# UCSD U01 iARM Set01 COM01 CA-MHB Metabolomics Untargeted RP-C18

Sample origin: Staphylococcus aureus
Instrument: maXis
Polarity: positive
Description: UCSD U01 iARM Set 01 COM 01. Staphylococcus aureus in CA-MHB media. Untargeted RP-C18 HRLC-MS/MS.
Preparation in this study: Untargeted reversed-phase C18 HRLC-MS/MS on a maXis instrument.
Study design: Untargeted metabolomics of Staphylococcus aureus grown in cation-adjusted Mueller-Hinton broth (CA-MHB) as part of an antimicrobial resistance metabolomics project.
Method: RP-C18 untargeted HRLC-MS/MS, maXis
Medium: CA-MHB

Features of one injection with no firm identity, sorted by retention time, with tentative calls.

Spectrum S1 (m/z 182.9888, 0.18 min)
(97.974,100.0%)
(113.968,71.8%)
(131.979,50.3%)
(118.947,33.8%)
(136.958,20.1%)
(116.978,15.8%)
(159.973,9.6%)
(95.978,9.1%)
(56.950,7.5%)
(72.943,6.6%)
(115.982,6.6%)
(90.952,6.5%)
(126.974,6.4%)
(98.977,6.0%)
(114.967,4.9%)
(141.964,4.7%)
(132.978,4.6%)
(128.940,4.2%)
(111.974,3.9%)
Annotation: Likely inorganic or metal-containing ion. (p = 0.80)

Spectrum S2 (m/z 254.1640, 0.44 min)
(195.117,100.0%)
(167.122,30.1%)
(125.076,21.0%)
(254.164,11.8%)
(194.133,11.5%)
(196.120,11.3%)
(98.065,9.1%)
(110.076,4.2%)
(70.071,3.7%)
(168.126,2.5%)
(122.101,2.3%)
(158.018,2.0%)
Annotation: Best ion formula, uncertain: C11H20N5O2+. This scan alone may not settle the call. Much of the strong signal is not assigned to this ion.

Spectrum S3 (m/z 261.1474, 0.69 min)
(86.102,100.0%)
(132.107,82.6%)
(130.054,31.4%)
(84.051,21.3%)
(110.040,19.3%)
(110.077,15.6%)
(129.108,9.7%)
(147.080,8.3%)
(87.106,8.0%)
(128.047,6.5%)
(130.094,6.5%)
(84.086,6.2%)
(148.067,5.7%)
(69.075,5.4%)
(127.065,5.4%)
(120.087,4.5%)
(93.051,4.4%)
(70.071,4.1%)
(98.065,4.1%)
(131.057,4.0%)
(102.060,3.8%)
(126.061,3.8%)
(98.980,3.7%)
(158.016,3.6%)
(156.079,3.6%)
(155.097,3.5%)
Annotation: Best ion formula, uncertain: C11H21N2O5+. This scan alone may not settle the call. Much of the strong signal is not assigned to this ion.

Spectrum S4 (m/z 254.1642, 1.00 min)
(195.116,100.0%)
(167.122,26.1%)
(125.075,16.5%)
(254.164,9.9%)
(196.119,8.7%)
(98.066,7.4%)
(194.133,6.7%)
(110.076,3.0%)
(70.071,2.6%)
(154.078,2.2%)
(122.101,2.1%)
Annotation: Best ion formula, uncertain: C11H20N5O2+. This scan alone may not settle the call. Much of the strong signal is not assigned to this ion.

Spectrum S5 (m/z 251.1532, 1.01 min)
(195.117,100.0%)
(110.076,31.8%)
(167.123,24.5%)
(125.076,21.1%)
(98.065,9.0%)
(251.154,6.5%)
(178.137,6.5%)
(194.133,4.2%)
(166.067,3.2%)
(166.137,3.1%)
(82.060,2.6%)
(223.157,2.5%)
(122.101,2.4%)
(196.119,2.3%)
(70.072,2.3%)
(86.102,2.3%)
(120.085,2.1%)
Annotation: Composition C12H19N4O2+; not identified further. This scan alone may not settle the call. Much of the strong signal is not assigned to this ion.

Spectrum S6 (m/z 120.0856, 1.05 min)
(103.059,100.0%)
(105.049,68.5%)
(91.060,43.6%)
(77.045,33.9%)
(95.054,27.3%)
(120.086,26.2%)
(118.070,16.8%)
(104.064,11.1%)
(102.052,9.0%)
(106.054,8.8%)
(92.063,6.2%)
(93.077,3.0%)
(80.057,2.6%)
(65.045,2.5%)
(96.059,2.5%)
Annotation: Best ion formula, uncertain: C5H14NS+. This spectrum alone may not be enough to confirm it. Much of the strong signal is not assigned to this ion.

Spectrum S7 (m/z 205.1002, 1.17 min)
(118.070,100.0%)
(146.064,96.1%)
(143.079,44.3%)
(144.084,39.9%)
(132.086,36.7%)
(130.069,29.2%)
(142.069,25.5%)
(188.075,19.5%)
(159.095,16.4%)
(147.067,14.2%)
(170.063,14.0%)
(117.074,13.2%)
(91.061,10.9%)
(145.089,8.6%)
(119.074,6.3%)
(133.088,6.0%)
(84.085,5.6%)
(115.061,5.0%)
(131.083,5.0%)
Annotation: Ion C11H13N2O2+, likely [M+H]+ of C11H12N2O2; structure open. Much of the strong signal is not assigned to this ion.

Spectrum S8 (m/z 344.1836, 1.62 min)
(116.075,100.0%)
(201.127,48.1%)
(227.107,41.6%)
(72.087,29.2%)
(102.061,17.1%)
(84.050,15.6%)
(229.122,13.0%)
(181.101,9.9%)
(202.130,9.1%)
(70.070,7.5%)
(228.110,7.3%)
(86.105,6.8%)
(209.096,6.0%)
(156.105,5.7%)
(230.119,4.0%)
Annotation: Best ion formula, uncertain: C15H26N3O6+. Much of the strong signal is not assigned to this ion.

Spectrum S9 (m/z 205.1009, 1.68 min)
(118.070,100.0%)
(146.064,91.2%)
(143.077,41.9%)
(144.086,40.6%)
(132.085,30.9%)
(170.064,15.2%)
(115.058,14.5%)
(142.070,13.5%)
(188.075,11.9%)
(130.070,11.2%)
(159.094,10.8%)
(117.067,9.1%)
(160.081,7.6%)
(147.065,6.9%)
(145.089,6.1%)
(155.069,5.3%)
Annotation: Ion C11H13N2O2+, likely [M+H]+ of C11H12N2O2; structure open. Much of the strong signal is not assigned to this ion.

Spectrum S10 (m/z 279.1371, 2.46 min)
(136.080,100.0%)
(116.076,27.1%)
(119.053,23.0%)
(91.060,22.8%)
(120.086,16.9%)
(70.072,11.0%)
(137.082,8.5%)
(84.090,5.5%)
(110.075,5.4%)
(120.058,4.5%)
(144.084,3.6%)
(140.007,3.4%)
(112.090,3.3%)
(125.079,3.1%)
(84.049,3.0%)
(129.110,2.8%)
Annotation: Composition C14H19N2O4+; not identified further. This scan alone may not settle the call. Much of the strong signal is not assigned to this ion.

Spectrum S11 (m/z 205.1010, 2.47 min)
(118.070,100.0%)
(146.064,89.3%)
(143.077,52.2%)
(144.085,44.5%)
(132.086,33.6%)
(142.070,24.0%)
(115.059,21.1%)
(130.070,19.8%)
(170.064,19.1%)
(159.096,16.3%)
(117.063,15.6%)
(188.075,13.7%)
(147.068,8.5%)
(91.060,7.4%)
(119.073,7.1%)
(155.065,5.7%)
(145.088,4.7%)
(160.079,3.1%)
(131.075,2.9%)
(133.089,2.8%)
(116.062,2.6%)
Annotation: Losses from the precursor: NH3 to 188.075, H2O + NH3 to 170.064. No formula scored well. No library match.

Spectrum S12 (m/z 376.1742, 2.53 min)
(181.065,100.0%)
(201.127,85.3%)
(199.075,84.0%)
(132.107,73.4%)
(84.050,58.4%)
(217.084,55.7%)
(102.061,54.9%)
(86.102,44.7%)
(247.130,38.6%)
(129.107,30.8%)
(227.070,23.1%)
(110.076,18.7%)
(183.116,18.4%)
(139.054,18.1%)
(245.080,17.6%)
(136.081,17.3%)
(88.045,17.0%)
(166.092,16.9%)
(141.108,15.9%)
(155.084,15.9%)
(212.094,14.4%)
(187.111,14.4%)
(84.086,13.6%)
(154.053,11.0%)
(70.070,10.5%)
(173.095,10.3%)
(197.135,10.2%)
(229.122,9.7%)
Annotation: Losses from the precursor: C5H7NO3 to 247.130, C8H13NO5 to 173.095. No formula scored well. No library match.

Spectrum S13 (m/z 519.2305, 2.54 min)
(215.143,100.0%) C15H19O+
(259.095,69.3%)
(197.133,37.7%) C15H17+
(241.085,36.8%) C15H13O3+
(243.138,29.3%) C16H19O2+
(102.061,24.7%)
(225.128,19.0%) C16H17O+
(148.065,17.7%)
(130.054,16.2%)
(277.106,15.2%)
(86.102,14.9%)
(216.147,14.1%)
(84.051,9.9%)
(260.097,9.2%)
(213.091,8.5%) C14H13O2+
(198.135,5.2%)
(354.171,4.8%)
(302.137,4.6%)
(195.076,4.4%) C9H11N2O3+
(244.139,4.4%)
(372.179,4.0%)
(303.142,3.0%)
(129.071,2.8%)
(155.088,2.8%)
(167.084,2.8%)
(141.073,2.8%)
(201.125,2.5%)
(390.191,2.5%)
Annotation: Ion C21H35N4O11+, likely [M+H]+ of C21H34N4O11; structure open. Likely class: Polypeptides. This scan alone may not settle the call. (p = 0.88).
Structure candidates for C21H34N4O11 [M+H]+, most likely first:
- 0.12 CC(C)CC(NC(=O)C(N)CCC(=O)O)C(=O)NC(CCC(=O)O)C(=O)NC(CCC(=O)O)C(=O)O (in silico)
- 0.88 other

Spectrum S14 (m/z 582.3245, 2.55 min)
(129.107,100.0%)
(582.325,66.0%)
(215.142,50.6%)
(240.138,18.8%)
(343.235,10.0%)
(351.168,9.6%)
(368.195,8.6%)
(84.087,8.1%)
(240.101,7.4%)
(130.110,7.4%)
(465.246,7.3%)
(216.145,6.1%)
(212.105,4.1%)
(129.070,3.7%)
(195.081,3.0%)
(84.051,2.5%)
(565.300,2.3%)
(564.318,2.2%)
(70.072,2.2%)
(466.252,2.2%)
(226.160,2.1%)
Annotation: Ion C26H44N7O8+, likely [M+H]+ of C26H43N7O8; structure open.

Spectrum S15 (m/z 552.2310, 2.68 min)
(203.106,100.0%) C13H15O2+
(136.081,59.4%)
(204.110,10.6%)
(366.168,8.2%)
(137.083,7.3%)
(70.072,6.8%)
(187.077,6.6%) C12H11O2+
(159.083,5.7%)
(129.108,3.9%)
(201.126,3.8%)
(230.114,3.4%)
(244.128,3.1%)
(86.103,2.9%)
(110.076,2.4%)
(305.118,2.4%)
(203.069,2.3%)
(205.110,2.1%)
Annotation: Tentatively CC(NC(=O)C(N)CC(=O)O)C(=O)NC(Cc1ccc(O)cc1)C(=O)N1CCCC1C(=O)NC(CO)C(=O)O or a related isomer (C24H33N5O10, [M+H]+). Likely class: Polypeptides. (p = 0.52).
Structure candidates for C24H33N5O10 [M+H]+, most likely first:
- 0.52 CC(NC(=O)C(N)CC(=O)O)C(=O)NC(Cc1ccc(O)cc1)C(=O)N1CCCC1C(=O)NC(CO)C(=O)O
- 0.48 other

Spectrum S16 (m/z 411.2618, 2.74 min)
(213.127,100.0%) C15H17O+ (loss of C5H18N4O4)
(116.076,19.4%)
(70.072,12.1%)
(171.153,11.5%)
(214.130,10.8%)
(72.087,6.8%)
(199.148,2.7%)
Annotation: Tentatively CC(C)C(N)C(=O)NC(C(=O)N1CCCC1C(=O)N1CCCC1C(=O)O)C(C)C or a related isomer (C20H34N4O5, [M+H]+). Likely class: Polypeptides. This scan alone may not settle the call. (p = 0.64).
Structure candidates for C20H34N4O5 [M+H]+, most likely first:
- 0.64 CC(C)C(N)C(=O)NC(C(=O)N1CCCC1C(=O)N1CCCC1C(=O)O)C(C)C
- 0.36 other

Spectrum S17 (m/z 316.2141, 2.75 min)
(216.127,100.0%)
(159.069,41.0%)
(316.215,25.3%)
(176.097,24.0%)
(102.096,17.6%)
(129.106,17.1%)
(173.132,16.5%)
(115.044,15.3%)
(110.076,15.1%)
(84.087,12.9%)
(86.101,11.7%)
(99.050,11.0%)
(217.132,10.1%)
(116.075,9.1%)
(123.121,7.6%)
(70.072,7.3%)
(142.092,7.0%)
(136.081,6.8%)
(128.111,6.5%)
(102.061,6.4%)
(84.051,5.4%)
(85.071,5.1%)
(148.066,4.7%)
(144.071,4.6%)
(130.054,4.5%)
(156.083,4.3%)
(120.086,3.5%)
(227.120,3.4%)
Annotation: Best ion formula, uncertain: C16H30NO5+. This scan alone may not settle the call. Much of the strong signal is not assigned to this ion.

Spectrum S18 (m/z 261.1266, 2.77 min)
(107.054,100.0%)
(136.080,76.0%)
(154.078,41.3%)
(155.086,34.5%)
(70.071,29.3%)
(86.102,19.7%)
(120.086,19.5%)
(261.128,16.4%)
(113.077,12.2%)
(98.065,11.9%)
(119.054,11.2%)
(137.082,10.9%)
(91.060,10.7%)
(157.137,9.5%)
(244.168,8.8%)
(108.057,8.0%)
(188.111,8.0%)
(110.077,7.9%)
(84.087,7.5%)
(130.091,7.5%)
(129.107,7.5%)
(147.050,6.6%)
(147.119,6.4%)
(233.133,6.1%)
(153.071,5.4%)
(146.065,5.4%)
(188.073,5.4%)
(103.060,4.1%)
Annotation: Best ion formula, uncertain: C14H17N2O3+. This scan alone may not settle the call. Much of the strong signal is not assigned to this ion.

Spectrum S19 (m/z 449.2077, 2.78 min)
(185.095,100.0%)
(104.058,65.8%)
(116.075,65.0%)
(130.091,55.8%)
(175.112,55.6%) C12H15O+
(203.104,55.6%) C8H15N2O4+
(247.115,32.1%) C15H19OS+
(157.101,31.3%) C12H13+
(86.102,25.5%)
(129.107,23.8%)
(205.105,19.9%) C13H17S+
(141.070,16.2%) C11H9+
(316.134,15.7%)
(70.071,15.4%)
(110.075,15.0%)
(244.113,14.7%)
(84.086,14.4%)
(197.133,12.8%) C15H17+
(201.127,11.8%) C14H17O+
(102.061,11.2%)
(279.139,11.1%) C11H23N2O4S+ (loss of C7H10N2O3)
(84.049,10.9%)
(130.056,10.1%)
(183.154,10.1%)
(173.129,9.1%) C8H17N2O2+
(159.080,9.0%) C11H11O+
(219.136,8.4%)
(120.088,8.1%)
Annotation: Tentatively CSCCC(NC(=O)C(NC(=O)C(N)C(C)O)C(C)O)C(=O)N1CCCC1C(=O)O or a related isomer (C18H32N4O7S, [M+H]+). Likely class: Carboxylic acids and derivatives. (p = 0.68).
Structure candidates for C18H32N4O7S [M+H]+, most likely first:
- 0.68 CSCCC(NC(=O)C(NC(=O)C(N)C(C)O)C(C)O)C(=O)N1CCCC1C(=O)O
- 0.32 other
